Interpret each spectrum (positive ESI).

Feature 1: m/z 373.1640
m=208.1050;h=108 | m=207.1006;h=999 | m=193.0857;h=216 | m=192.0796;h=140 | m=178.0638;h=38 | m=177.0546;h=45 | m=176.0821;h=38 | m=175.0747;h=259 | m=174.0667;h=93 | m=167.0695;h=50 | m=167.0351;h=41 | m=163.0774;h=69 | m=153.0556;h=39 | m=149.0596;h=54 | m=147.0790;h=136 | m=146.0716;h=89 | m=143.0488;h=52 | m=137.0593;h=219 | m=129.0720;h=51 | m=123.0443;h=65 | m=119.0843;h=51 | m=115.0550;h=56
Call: The ion is C21H25O6+. A better scan would help confirm this. Retention 4.4 min.

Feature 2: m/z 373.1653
m=297.1102;h=135 | m=271.1044;h=62 | m=217.1209;h=112 | m=207.0975;h=93 | m=203.1032;h=96 | m=193.0854;h=128 "C11H13O3+ (loss of C10H12O3)" | m=185.0925;h=65 | m=175.0744;h=60 | m=167.0709;h=348 "C9H11O3+" | m=163.0747;h=335 "C10H11O2+" | m=161.0596;h=115 "C10H9O2+" | m=149.0596;h=436 "C9H9O2+" | m=147.0817;h=83 "C10H11O+" | m=146.0735;h=85 | m=145.0657;h=56 "C10H9O+" | m=138.0608;h=59 | m=137.0603;h=998 | m=133.0655;h=89 "C9H9O+" | m=131.0494;h=279 "C9H7O+" | m=124.0491;h=60 | m=123.0444;h=999 "C7H7O2+" | m=107.0485;h=64 "C7H7O+"
Call: Ion C21H25O6+, likely [M+H]+ of C21H24O6; structure open. Retention 4.6 min.

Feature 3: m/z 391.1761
m=313.1451;h=41 | m=204.1115;h=43 | m=203.1065;h=184 "C13H15O2+ (loss of C8H12O5)" | m=185.0938;h=37 | m=177.0915;h=51 "C11H13O2+" | m=164.0804;h=47 | m=163.0749;h=144 "C10H11O2+" | m=162.0666;h=32 | m=161.0607;h=43 "C10H9O2+" | m=150.0633;h=65 | m=149.0604;h=615 "C9H9O2+" | m=145.0663;h=54 | m=137.0605;h=137 | m=131.0492;h=126 "C9H7O+" | m=124.0479;h=93 | m=123.0444;h=999 "C7H7O2+"
Call: Tentatively CC(=O)OC(CCc1ccc(O)c(O)c1)CC(O)CCc1ccc(O)c(O)c1 (C21H26O7, [M+H]+). Likely class: Diarylheptanoids. Retention 4.6 min.
Ranked candidates for C21H26O7 [M+H]+: CC(=O)OC(CCc1ccc(O)c(O)c1)CC(O)CCc1ccc(O)c(O)c1 61%; something else 39%

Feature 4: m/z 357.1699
m=297.1135;h=57 "C18H17O4+ (loss of C3H8O)" | m=178.0941;h=43 | m=177.0913;h=534 "C11H13O2+ (loss of C10H12O3)" | m=163.0755;h=174 "C10H11O2+ (loss of C11H14O3)" | m=162.0679;h=105 "C10H10O2+•" | m=146.0674;h=32 | m=145.0648;h=420 "C10H9O+" | m=138.0629;h=81 | m=137.0603;h=999 | m=131.0490;h=195 "C9H7O+" | m=122.0373;h=39 | m=117.0705;h=74 "C9H9+"
Call: Likely Hexahydrocurcumin, COc1cc(CCC(=O)CC(O)CCc2ccc(O)c(OC)c2)ccc1O (C21H26O6, [M+H-H2O]+). Likely class: Diarylheptanoids. Retention 4.8 min.
Ranked candidates: Hexahydrocurcumin, COc1cc(CCC(=O)CC(O)CCc2ccc(O)c(OC)c2)ccc1O as [M+H-H2O]+ 72%; Gingerenone A, COc1cc(CCC=CC(=O)CCc2ccc(O)c(OC)c2)ccc1O as [M+H]+ 4%; something else 24%

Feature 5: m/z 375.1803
m=298.1135;h=68 | m=297.1115;h=259 | m=282.0905;h=83 | m=271.0964;h=180 "C16H15O4+ (loss of C5H12O2)" | m=179.0688;h=80 | m=177.0902;h=90 | m=177.0537;h=172 | m=163.0770;h=230 | m=145.0296;h=131 "C9H5O2+" | m=138.0640;h=55 | m=137.0598;h=999 | m=131.0490;h=304 "C9H7O+" | m=122.0379;h=44 | m=117.0319;h=39
Call: Likely Hexahydrocurcumin, COc1cc(CCC(=O)CC(O)CCc2ccc(O)c(OC)c2)ccc1O (C21H26O6, [M+H]+). Likely class: Diarylheptanoids. This ion alone may not settle the call. Retention 4.9 min.

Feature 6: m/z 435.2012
m=357.1732;h=76 | m=233.1162;h=64 | m=217.1210;h=114 | m=201.0910;h=43 "C13H13O2+" | m=193.0846;h=117 | m=191.1060;h=52 | m=185.0991;h=40 | m=180.0743;h=57 | m=179.0708;h=667 "C10H11O3+" | m=177.0900;h=62 | m=175.0777;h=52 | m=167.0703;h=44 "C9H11O3+" | m=164.0788;h=39 | m=163.0756;h=284 "C10H11O2+" | m=161.0603;h=56 "C10H9O2+" | m=157.0997;h=39 | m=154.0571;h=81 | m=153.0553;h=785 "C8H9O3+" | m=147.0449;h=83 "C9H7O2+" | m=138.0641;h=111 | m=137.0609;h=999 | m=131.0483;h=50
Call: Ion C23H31O8+, likely [M+H]+ of C23H30O8; structure open. This ion alone may not settle the call. Retention 5.0 min.

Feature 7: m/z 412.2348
m=412.2339;h=226 "C22H30N5O3+ (precursor)" | m=137.0604;h=317 | m=136.0621;h=999 "C5H6N5+"
Call: Tentatively CCCCCC(CC(=O)CCc1ccc(O)c(OC)c1)n1cnc2c(N)ncnc21 (C22H29N5O3, [M+H]+). Retention 5.0 min.
Ranked candidates for C22H29N5O3 [M+H]+: CCCCCC(CC(=O)CCc1ccc(O)c(OC)c1)n1cnc2c(N)ncnc21 65%; something else 35%

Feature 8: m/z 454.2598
m=454.2583;h=999 "C27H36NO5+ (precursor)" | m=452.2768;h=29 | m=439.2355;h=40 "C26H33NO5+•" | m=438.2563;h=20 | m=437.2485;h=32 | m=436.2491;h=106 "C27H34NO4+ (loss of H2O)" | m=316.1913;h=22 "C19H26NO3+ (loss of C8H10O2)" | m=305.1917;h=28 | m=304.1906;h=72 "C18H26NO3+ (loss of C9H10O2)" | m=286.1828;h=38 | m=258.1883;h=29 | m=216.1361;h=28 | m=177.0536;h=45 | m=147.0455;h=20 | m=137.0599;h=49
Call: Tentative composition C27H36NO5+. Retention 5.3 min.

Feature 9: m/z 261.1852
m=261.1849;h=74 "C17H25O2+ (precursor)" | m=191.1072;h=113 "C12H15O2+ (loss of C5H10)" | m=178.0954;h=70 | m=177.0913;h=774 "C11H13O2+ (loss of C6H12)" | m=173.0970;h=52 "C12H13O+ (loss of C5H12O)" | m=164.0789;h=81 | m=163.0757;h=999 "C10H11O2+ (loss of C7H14)" | m=159.0808;h=240 "C11H11O+ (loss of C6H14O)" | m=155.0578;h=41 | m=151.0756;h=129 "C9H11O2+ (loss of C8H14)" | m=146.0689;h=107 | m=145.0653;h=858 "C10H9O+ (loss of C7H16O)" | m=144.0559;h=50 | m=138.0639;h=73 | m=137.0600;h=936 | m=132.0528;h=73 | m=131.0857;h=214 "C10H11+ (loss of C7H14O2)" | m=131.0490;h=866 "C9H7O+ (loss of C8H18O)" | m=122.0369;h=81 | m=117.0704;h=420 "C9H9+ (loss of C8H16O2)" | m=115.0546;h=55 "C9H7+ (loss of C8H18O2)" | m=103.0550;h=309 "C8H7+ (loss of C9H18O2)"
Call: Tentatively Paradol, CCCCCCCC(=O)CCc1ccc(O)c(OC)c1 (C17H26O3, [M+H-H2O]+). Retention 5.5 min.
Ranked candidates for C17H26O3 [M+H-H2O]+: Paradol, CCCCCCCC(=O)CCc1ccc(O)c(OC)c1 67%; something else 33%

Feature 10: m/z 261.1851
m=261.1829;h=63 "C17H25O2+ (precursor)" | m=191.1066;h=82 "C12H15O2+ (loss of C5H10)" | m=178.0946;h=65 | m=177.0903;h=616 | m=175.0757;h=105 "C11H11O2+ (loss of C6H14)" | m=164.0795;h=66 | m=163.0759;h=853 "C10H11O2+ (loss of C7H14)" | m=161.0577;h=64 | m=159.0794;h=198 | m=155.0618;h=58 | m=151.0750;h=131 "C9H11O2+ (loss of C8H14)" | m=146.0695;h=78 | m=145.0649;h=999 "C10H9O+ (loss of C7H16O)" | m=138.0631;h=121 | m=137.0598;h=949 | m=132.0530;h=93 | m=131.0863;h=201 "C10H11+ (loss of C7H14O2)" | m=131.0492;h=860 "C9H7O+ (loss of C8H18O)" | m=122.0376;h=100 | m=117.0704;h=446 "C9H9+ (loss of C8H16O2)" | m=115.0548;h=87 "C9H7+ (loss of C8H18O2)" | m=103.0548;h=365 "C8H7+ (loss of C9H18O2)"
Call: Tentatively Paradol, CCCCCCCC(=O)CCc1ccc(O)c(OC)c1 (C17H26O3, [M+H-H2O]+). Retention 5.5 min.
Ranked candidates for C17H26O3 [M+H-H2O]+: Paradol, CCCCCCCC(=O)CCc1ccc(O)c(OC)c1 67%; something else 33%

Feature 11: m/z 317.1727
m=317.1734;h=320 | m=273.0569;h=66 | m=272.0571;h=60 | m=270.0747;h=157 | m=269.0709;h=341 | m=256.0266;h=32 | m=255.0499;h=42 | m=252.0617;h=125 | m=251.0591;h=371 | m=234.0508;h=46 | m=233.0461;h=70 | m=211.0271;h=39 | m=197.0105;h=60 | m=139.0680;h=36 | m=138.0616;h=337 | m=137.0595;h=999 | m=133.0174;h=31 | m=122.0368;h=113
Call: The ion is C17H26NaO4+. This ion alone may not settle the call. Retention 5.7 min.

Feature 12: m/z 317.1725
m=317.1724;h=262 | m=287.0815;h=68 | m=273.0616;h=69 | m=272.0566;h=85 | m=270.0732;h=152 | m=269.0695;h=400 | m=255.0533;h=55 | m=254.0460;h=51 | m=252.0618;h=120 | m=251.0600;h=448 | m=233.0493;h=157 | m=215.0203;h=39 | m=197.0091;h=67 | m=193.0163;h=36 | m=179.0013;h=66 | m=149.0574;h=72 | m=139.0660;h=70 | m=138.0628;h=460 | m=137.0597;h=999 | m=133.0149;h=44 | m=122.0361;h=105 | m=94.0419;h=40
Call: The ion is C17H26NaO4+. This ion alone may not settle the call. Much of the strong signal is not assigned to this ion. Retention 5.8 min.

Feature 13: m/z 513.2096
m=513.2099;h=999 "C26H34NaO9+ (precursor)" | m=454.1933;h=99 | m=453.1901;h=288 "C24H30NaO7+ (loss of C2H4O2)" | m=394.1692;h=45 | m=393.1684;h=249 "C22H26NaO5+ (loss of C4H8O4)" | m=393.1268;h=17 | m=371.1863;h=32 "C22H27O5+ (loss of C4H7NaO4)" | m=317.1370;h=38 "C16H22NaO5+ (loss of C10H12O4)" | m=217.1227;h=37 "C14H17O2+" | m=207.1004;h=32 "C10H16NaO3+" | m=195.0902;h=16 | m=194.0907;h=41 | m=193.0860;h=181 "C11H13O3+" | m=189.0518;h=66 "C9H10NaO3+" | m=169.0785;h=16 | m=168.0766;h=40 | m=167.0706;h=390 "C9H11O3+" | m=164.0795;h=23 | m=163.0750;h=52 "C10H11O2+" | m=159.0423;h=44 "C8H8NaO2+" | m=138.0595;h=17 | m=137.0599;h=246
Call: Tentatively COc1cc(CCC(CC(CCc2cc(OC)c(O)c(OC)c2)OC(C)=O)OC(C)=O)ccc1O (C26H34O9, [M+Na]+). Likely class: Diarylheptanoids. Retention 5.9 min.
Ranked candidates for C26H34O9 [M+Na]+: COc1cc(CCC(CC(CCc2cc(OC)c(O)c(OC)c2)OC(C)=O)OC(C)=O)ccc1O 65%; something else 35%

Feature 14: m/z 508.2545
m=506.2572;h=71 | m=453.1883;h=95 | m=393.1723;h=63 | m=372.1898;h=47 | m=371.1856;h=183 "C22H27O5+ (loss of C4H11NO4)" | m=247.1354;h=62 | m=218.1259;h=57 | m=217.1217;h=208 "C14H17O2+" | m=207.1013;h=142 "C12H15O3+" | m=203.1024;h=46 | m=194.0885;h=183 | m=193.0859;h=999 "C11H13O3+" | m=177.0921;h=55 "C11H13O2+" | m=175.0735;h=51 | m=168.0764;h=78 | m=167.0706;h=815 "C9H11O3+" | m=164.0762;h=42 | m=163.0756;h=246 "C10H11O2+" | m=161.0590;h=49 "C10H9O2+" | m=138.0639;h=43 | m=137.0598;h=632 | m=131.0487;h=42 "C9H7O+"
Call: Tentatively COc1cc(CCC(CC(CCc2cc(OC)c(O)c(OC)c2)OC(C)=O)OC(C)=O)ccc1O (C26H34O9, [M+NH4]+). Retention 5.9 min.
Ranked candidates for C26H34O9 [M+NH4]+: COc1cc(CCC(CC(CCc2cc(OC)c(O)c(OC)c2)OC(C)=O)OC(C)=O)ccc1O 55%; something else 45%

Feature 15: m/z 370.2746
m=370.2749;h=999 "C24H36NO2+ (precursor)" | m=301.1996;h=41 | m=300.1960;h=165 "C19H26NO2+ (loss of C5H10)" | m=287.1857;h=66 | m=286.1799;h=328 "C18H24NO2+ (loss of C6H12)" | m=284.2397;h=193 | m=256.2065;h=49 "C18H26N+ (loss of C6H10O2)" | m=243.1998;h=33 | m=242.1900;h=181 "C17H24N+ (loss of C7H12O2)" | m=233.1361;h=73 | m=232.1348;h=231 | m=228.1748;h=35 "C16H22N+ (loss of C8H14O2)" | m=218.1166;h=69 | m=215.1695;h=54 | m=214.1595;h=207 "C15H20N+ (loss of C9H16O2)" | m=200.1440;h=59 "C14H18N+ (loss of C10H18O2)" | m=174.1262;h=29 | m=161.1201;h=32 | m=160.1130;h=40 "C11H14N+" | m=147.1045;h=46 "C10H13N+•" | m=146.0939;h=83 | m=137.0584;h=80
Call: Tentative composition C24H36NO2+. Retention 6.0 min.

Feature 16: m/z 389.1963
m=372.1960;h=99 | m=371.1878;h=381 | m=328.1672;h=146 "C20H24O4+•" | m=299.1652;h=90 "C19H23O3+ (loss of C3H6O3)" | m=273.1132;h=91 "C16H17O4+ (loss of C6H12O2)" | m=272.1100;h=48 | m=229.0859;h=48 "C14H13O3+ (loss of C8H16O3)" | m=195.1433;h=48 | m=177.0538;h=196 | m=137.0599;h=999
Call: Ion C22H29O6+, likely [M+H]+ of C22H28O6; structure open. Retention 6.1 min.

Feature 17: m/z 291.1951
m=203.1035;h=57 | m=189.0891;h=51 | m=178.0972;h=138 | m=178.0646;h=50 | m=177.0909;h=999 "C11H13O2+ (loss of C7H14O)" | m=177.0563;h=140 | m=162.0696;h=98 | m=159.0800;h=55 "C11H11O+ (loss of C7H16O2)" | m=153.0542;h=91 "C8H9O3+ (loss of C10H18)" | m=151.0755;h=211 "C9H11O2+ (loss of C9H16O)" | m=147.0787;h=115 | m=146.0724;h=640 "C10H10O+•" | m=145.0677;h=69 | m=145.0232;h=45 | m=137.0628;h=93 | m=121.0654;h=65 "C8H9O+ (loss of C10H18O2)" | m=119.0883;h=51 | m=117.0708;h=45 "C9H9+ (loss of C9H18O3)" | m=103.0544;h=62 "C8H7+ (loss of C10H20O3)"
Call: Tentative composition C18H27O3+. Retention 6.1 min.
Ranked candidates for C18H26O3 [M+H]+: CCCCCC(=O)CCC=Cc1ccc(OC)c(OC)c1 (in silico) 18%; something else 82%

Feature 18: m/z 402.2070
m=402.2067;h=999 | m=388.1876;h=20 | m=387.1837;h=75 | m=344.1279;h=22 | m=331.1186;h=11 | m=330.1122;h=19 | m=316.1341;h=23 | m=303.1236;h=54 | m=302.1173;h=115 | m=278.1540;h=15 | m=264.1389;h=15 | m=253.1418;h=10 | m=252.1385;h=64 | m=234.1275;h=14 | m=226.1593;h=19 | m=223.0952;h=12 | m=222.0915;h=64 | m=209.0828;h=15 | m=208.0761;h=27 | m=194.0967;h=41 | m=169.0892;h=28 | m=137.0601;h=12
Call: Ranked ion formulas (unconfirmed): C26H28NO3+, score 0.77. If C26H28NO3+: peaks explained: 344.1279 C22H18NO3+, 330.1122 C21H16NO3+, 316.1341 C21H18NO2+, 302.1173 C20H16NO2+, 278.1540 C19H20NO+, 264.1389 C18H18NO+, 252.1385 C17H18NO+, 234.1275 C17H16N+, 226.1593 C16H20N+, 222.0915 C15H12NO+, 208.0761 C14H10NO+, 194.0967 C14H12N+. Retention 6.2 min.

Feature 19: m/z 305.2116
m=189.0926;h=53 | m=178.0952;h=104 | m=177.0908;h=999 "C11H13O2+ (loss of C8H16O)" | m=175.0736;h=73 | m=163.0738;h=115 | m=162.0669;h=294 "C10H10O2+•" | m=146.0708;h=102 | m=145.0653;h=993 "C10H9O+ (loss of C9H20O2)" | m=137.0592;h=386 | m=131.0493;h=415 "C9H7O+ (loss of C10H22O2)" | m=117.0699;h=268 "C9H9+ (loss of C10H20O3)" | m=115.0555;h=43 | m=103.0561;h=50
Call: Likely 8-Gingerol, CCCCCCCC(O)CC(=O)CCc1ccc(O)c(OC)c1 (C19H30O4, [M+H-H2O]+). Retention 6.5 min.
Ranked candidates for C19H30O4 [M+H-H2O]+: 8-Gingerol, CCCCCCCC(O)CC(=O)CCc1ccc(O)c(OC)c1 73%; something else 27%

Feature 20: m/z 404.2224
m=404.2222;h=999 "C26H30NO3+ (precursor)" | m=389.1988;h=33 "C25H27NO3+•" | m=346.1437;h=11 "C22H20NO3+ (loss of C4H10)" | m=268.1682;h=33 | m=267.1577;h=54 | m=266.1539;h=262 "C18H20NO+ (loss of C8H10O2)" | m=255.1578;h=13 | m=254.1539;h=77 "C17H20NO+ (loss of C9H10O2)" | m=252.1388;h=34 "C17H18NO+ (loss of C9H12O2)" | m=238.1232;h=21 "C16H16NO+ (loss of C10H14O2)" | m=226.1590;h=10 | m=225.1111;h=14 | m=224.1433;h=14 "C16H18N+ (loss of C10H12O3)" | m=224.1068;h=76 "C15H14NO+ (loss of C11H16O2)" | m=211.0974;h=18 | m=210.0915;h=63 "C14H12NO+ (loss of C12H18O2)" | m=209.0831;h=14 | m=197.0835;h=15 | m=182.0962;h=10 | m=170.0923;h=19 | m=169.0888;h=135 "C12H11N+•" | m=137.0596;h=64
Call: Ion C26H30NO3+, likely [M+H]+ of C26H29NO3; structure open. Retention 6.7 min.

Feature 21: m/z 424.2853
m=424.2852;h=999 "C27H38NO3+ (precursor)" | m=410.2670;h=11 | m=409.2628;h=41 "C26H35NO3+•" | m=406.2703;h=10 | m=366.2045;h=8 | m=353.1963;h=9 | m=338.1726;h=16 | m=324.1600;h=13 "C20H22NO3+ (loss of C7H16)" | m=310.1811;h=10 "C20H24NO2+ (loss of C7H14O)" | m=300.2333;h=7 "C20H30NO+ (loss of C7H8O2)" | m=282.1125;h=10 "C17H16NO3+ (loss of C10H22)" | m=275.2207;h=20 | m=274.2169;h=144 "C18H28NO+ (loss of C9H10O2)" | m=270.2243;h=7 | m=256.2006;h=10 | m=254.1196;h=8 | m=244.1696;h=10 "C16H22NO+ (loss of C11H16O2)" | m=241.1065;h=17 | m=217.1445;h=7 | m=216.1384;h=43 "C14H18NO+" | m=202.1251;h=12 | m=137.0594;h=29
Call: Tentative composition C27H38NO3+. Retention 6.9 min.

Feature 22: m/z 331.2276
m=331.2305;h=50 "C21H31O3+ (precursor)" | m=313.2195;h=60 | m=229.1206;h=65 | m=201.0914;h=62 "C13H13O2+ (loss of C8H18O)" | m=197.0969;h=48 | m=189.0927;h=49 | m=187.0725;h=66 | m=178.0959;h=115 | m=177.0917;h=999 "C11H13O2+ (loss of C10H18O)" | m=175.0774;h=143 | m=163.0763;h=208 "C10H11O2+ (loss of C11H20O)" | m=162.0649;h=187 | m=147.0808;h=37 | m=146.0697;h=66 | m=145.0642;h=704 "C10H9O+ (loss of C11H22O2)" | m=143.0502;h=46 "C10H7O+ (loss of C11H24O2)" | m=137.0589;h=463 | m=131.0493;h=65 "C9H7O+" | m=117.0695;h=237 "C9H9+" | m=115.0561;h=55 | m=103.0546;h=48 "C8H7+" | m=95.0857;h=79 "C7H11+"
Call: Tentative composition C21H31O3+. This ion alone may not settle the call. Retention 6.9 min.

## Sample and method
Source given for the study: food metagenome
Acquired on: maXis
Preparation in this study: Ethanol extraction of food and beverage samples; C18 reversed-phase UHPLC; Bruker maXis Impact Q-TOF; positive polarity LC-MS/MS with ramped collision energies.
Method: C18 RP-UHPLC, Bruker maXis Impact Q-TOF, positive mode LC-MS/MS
Material: food and beverage
Extract: ethanol
Data set: Global Foodomics dataset 3500
